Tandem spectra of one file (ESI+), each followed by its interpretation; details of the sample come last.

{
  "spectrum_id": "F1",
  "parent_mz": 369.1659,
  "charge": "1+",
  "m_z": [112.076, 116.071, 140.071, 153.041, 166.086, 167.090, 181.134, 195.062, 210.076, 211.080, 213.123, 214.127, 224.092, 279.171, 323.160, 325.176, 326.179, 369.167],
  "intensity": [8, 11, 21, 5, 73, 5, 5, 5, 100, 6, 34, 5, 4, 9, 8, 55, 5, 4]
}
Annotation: Ion C17H25N2O7+, likely [M+H]+ of C17H24N2O7; structure open. Likely class: Carboxylic acids and derivatives. Eluted at 178 s.
Annotated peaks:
369.167 C17H25N2O7+ (precursor)
325.176 C16H25N2O5+
323.160 C16H23N2O5+
279.171 C15H23N2O3+
224.092 C11H14NO4+
213.123 C10H17N2O3+
210.076 C10H12NO4+
181.134 C10H17N2O+
166.086 C9H12NO2+
140.071 C7H10NO2+
116.071 C5H10NO2+
112.076 C6H10NO+

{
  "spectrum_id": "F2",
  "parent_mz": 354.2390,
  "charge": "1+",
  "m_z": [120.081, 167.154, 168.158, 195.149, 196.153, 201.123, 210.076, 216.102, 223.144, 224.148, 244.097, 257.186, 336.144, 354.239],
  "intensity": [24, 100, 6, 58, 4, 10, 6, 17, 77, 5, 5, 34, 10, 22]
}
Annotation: Ion C18H32N3O4+, likely [M+H]+ of C18H31N3O4; structure open. Eluted at 181 s.
Annotated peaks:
354.239 C18H32N3O4+ (precursor)
257.186 C13H25N2O3+
223.144 C12H19N2O2+
210.076 C10H12NO4+
201.123 C9H17N2O3+
195.149 C11H19N2O+
167.154 C10H19N2+
120.081 C8H10N+

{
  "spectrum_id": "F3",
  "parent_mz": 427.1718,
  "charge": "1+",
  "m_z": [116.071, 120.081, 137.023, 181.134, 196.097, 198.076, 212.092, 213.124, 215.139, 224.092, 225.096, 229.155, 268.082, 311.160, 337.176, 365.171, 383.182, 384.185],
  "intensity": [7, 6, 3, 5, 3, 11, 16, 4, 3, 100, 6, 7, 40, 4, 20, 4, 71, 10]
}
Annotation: Ion formula probably C19H27N2O9+. This ion alone may not settle the call. Eluted at 183 s.
Annotated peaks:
383.182 C18H27N2O7+
365.171 C18H25N2O6+
337.176 C17H25N2O5+
311.160 C15H23N2O5+
268.082 C12H14NO6+
229.155 C11H21N2O3+
224.092 C11H14NO4+
213.124 C10H17N2O3+
212.092 C10H14NO4+
198.076 C9H12NO4+
181.134 C10H17N2O+
120.081 C8H10N+
116.071 C5H10NO2+

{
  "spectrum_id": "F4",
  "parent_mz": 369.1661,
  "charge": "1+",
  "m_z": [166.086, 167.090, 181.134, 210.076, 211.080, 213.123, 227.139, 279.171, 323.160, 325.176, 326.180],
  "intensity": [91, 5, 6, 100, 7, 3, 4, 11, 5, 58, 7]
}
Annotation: Ion C17H25N2O7+, likely [M+H]+ of C17H24N2O7; structure open. Likely class: Carboxylic acids and derivatives. Eluted at 183 s.
Annotated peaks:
325.176 C16H25N2O5+
323.160 C16H23N2O5+
279.171 C15H23N2O3+
210.076 C10H12NO4+
181.134 C10H17N2O+
166.086 C9H12NO2+

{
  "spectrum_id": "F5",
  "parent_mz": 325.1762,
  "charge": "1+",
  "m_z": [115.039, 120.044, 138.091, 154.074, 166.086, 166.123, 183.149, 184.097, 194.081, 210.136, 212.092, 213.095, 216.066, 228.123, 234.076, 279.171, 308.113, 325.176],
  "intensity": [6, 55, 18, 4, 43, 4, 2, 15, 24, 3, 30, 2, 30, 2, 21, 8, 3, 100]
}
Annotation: Ion formula probably C16H25N2O5+. This scan alone may not settle the call. Eluted at 186 s.
Annotated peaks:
325.176 C16H25N2O5+ (precursor)
279.171 C15H23N2O3+
212.092 C10H14NO4+
194.081 C10H12NO3+
184.097 C9H14NO3+
166.123 C10H16NO+
166.086 C9H12NO2+
138.091 C8H12NO+
120.044 C7H6NO+
115.039 C5H7O3+

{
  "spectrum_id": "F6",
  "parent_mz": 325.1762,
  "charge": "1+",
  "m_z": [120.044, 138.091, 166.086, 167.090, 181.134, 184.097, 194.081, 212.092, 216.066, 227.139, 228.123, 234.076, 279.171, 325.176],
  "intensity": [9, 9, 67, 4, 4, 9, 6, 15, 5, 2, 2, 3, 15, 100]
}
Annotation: Ion formula probably C16H25N2O5+. Eluted at 191 s.
Annotated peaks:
325.176 C16H25N2O5+ (precursor)
279.171 C15H23N2O3+
212.092 C10H14NO4+
194.081 C10H12NO3+
184.097 C9H14NO3+
181.134 C10H17N2O+
166.086 C9H12NO2+
138.091 C8H12NO+
120.044 C7H6NO+

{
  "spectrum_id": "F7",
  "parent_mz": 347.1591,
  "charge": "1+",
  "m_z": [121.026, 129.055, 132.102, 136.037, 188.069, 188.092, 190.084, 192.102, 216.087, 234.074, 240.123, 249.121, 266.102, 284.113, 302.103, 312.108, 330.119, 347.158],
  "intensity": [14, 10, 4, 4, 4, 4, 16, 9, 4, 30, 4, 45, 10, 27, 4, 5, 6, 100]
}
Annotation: Ion C16H24N2NaO5+, likely [M+Na]+ of C16H24N2O5; structure open. This scan alone may not settle the call. Eluted at 192 s.
Annotated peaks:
347.158 C16H24N2NaO5+ (precursor)
266.102 C13H16NO5+
249.121 C11H18N2NaO3+
240.123 C12H18NO4+
234.074 C10H13NNaO4+
216.087 C9H14NO5+
192.102 C11H14NO2+
190.084 C9H13NNaO2+
188.092 C8H14NO4+
188.069 C9H11NNaO2+
136.037 C5H7NNaO2+
132.102 C6H14NO2+
129.055 C6H9O3+
121.026 C5H6NaO2+

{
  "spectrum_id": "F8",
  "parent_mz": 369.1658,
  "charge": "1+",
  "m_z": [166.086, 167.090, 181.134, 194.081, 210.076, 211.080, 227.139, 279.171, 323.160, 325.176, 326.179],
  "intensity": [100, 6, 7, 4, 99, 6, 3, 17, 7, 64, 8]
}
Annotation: Ion C17H25N2O7+, likely [M+H]+ of C17H24N2O7; structure open. Likely class: Carboxylic acids and derivatives. Eluted at 194 s.
Annotated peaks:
325.176 C16H25N2O5+
323.160 C16H23N2O5+
279.171 C15H23N2O3+
210.076 C10H12NO4+
181.134 C10H17N2O+
166.086 C9H12NO2+

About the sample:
Source: Pseudomonas sp. GM74
Instrument: Q Exactive
Sample: strain: Pseudomonas sp. GM74; medium: R2A; extract: methanol-water (1:1); material: culture supernatant; method: C18 reverse phase, positive mode, Q Exactive
Dataset: Populus trees 153 microbial isolates
Accession: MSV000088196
